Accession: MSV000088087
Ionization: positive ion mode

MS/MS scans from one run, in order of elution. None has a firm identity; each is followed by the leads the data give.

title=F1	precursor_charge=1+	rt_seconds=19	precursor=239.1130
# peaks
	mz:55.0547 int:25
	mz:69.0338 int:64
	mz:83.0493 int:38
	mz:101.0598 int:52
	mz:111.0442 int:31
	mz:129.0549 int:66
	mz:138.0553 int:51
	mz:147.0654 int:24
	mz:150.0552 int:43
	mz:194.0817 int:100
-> Tentative composition C9H19O7+.
Structure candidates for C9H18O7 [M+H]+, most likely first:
  0.14 OCC(CO)OC1CC(O)C(O)C(CO)O1
  0.09 2-[(2S)-2,3-dihydroxypropoxy]-6-methyloxane-3,4,5-triol, CC1OC(OCC(O)CO)C(O)C(O)C1O
  0.04 glycerol 2-O-alpha-l-fucopyranoside, CC1OC(OC(CO)CO)C(O)C(O)C1O
  0.73 not listed
Fragment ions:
  55.0547: C4H7+
  69.0338: C4H5O+
  83.0493: C5H7O+
  101.0598: C5H9O2+
  111.0442: C6H7O2+
  129.0549: C6H9O3+
  147.0654: C6H11O4+

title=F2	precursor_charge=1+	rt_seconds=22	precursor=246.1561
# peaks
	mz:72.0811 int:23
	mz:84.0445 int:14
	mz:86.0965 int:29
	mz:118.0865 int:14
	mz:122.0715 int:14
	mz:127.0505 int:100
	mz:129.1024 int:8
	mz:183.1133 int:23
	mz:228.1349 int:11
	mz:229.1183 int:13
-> Tentative composition C9H20N5O3+. The call may need more than this one scan.
Fragment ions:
  72.0811: C4H10N+
  84.0445: C4H6NO+
  86.0965: C5H12N+
  118.0865: C5H12NO2+
  122.0715: C6H8N3+
  127.0505: C5H7N2O2+
  129.1024: C6H13N2O+

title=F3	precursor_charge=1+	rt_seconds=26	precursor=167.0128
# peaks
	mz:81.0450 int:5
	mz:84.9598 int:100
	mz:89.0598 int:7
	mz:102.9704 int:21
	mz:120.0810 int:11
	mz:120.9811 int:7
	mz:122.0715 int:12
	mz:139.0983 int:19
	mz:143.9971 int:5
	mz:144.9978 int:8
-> Likely inorganic or metal-containing ion.

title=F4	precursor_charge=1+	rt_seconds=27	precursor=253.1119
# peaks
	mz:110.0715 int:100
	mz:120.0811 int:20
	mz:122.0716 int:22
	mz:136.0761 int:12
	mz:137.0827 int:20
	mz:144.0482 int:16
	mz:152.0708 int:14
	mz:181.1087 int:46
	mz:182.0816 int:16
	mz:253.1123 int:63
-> Small ions: 137.0827 C6H9N4+, 136.0761 C8H10NO+, 122.0716 C6H8N3+, 120.0811 C8H10N+, 110.0715 C5H8N3+. Possible markers: 120.0811 (phenylalanine immonium), 110.0715 (histidine immonium). Candidate ion formulas, none certain: C11H17N4OS+ (score 0.50, explains 58%).

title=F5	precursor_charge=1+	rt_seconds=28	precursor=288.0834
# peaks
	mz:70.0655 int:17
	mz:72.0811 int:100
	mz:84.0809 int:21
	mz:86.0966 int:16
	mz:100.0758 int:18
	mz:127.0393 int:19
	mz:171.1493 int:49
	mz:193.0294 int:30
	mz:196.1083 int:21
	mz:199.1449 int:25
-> Small ions: 127.0393 C6H7O3+, 100.0758 C5H10NO+, 86.0966 C5H12N+, 84.0809 C5H10N+, 72.0811 C4H10N+, 70.0655 C4H8N+. Possible markers: 86.0966 (leucine or isoleucine immonium), 84.0809 (lysine or pipecolate immonium), 70.0655 (proline immonium).

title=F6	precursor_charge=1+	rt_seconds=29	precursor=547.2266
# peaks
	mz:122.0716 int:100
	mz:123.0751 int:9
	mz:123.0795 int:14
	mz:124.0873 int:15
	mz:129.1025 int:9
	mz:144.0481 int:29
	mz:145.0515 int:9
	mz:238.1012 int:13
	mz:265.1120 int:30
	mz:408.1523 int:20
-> Small ions: 129.1025 C6H13N2O+, 124.0873 C6H10N3+, 122.0716 C6H8N3+.

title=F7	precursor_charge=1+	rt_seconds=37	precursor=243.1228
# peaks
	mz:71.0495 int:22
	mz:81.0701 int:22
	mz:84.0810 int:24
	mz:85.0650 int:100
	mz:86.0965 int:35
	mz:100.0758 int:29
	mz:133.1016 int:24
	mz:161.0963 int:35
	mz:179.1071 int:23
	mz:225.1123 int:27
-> Neutral losses: H2O to 225.1123, CH2O2 + H2O to 179.1071, C6H10O5 to 81.0701. Small ions: 133.1016 C10H13+, 100.0758 C5H10NO+, 86.0965 C5H12N+, 85.0650 C5H9O+, 84.0810 C5H10N+, 81.0701 C6H9+, 71.0495 C4H7O+. Possible markers: 86.0965 (leucine or isoleucine immonium), 84.0810 (lysine or pipecolate immonium).

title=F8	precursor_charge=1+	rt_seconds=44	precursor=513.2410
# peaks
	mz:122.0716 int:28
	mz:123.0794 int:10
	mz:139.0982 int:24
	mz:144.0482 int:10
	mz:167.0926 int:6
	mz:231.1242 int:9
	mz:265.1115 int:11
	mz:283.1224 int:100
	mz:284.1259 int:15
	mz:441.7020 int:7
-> Small ions: 167.0926 C7H11N4O+, 139.0982 C6H11N4+, 122.0716 C6H8N3+.
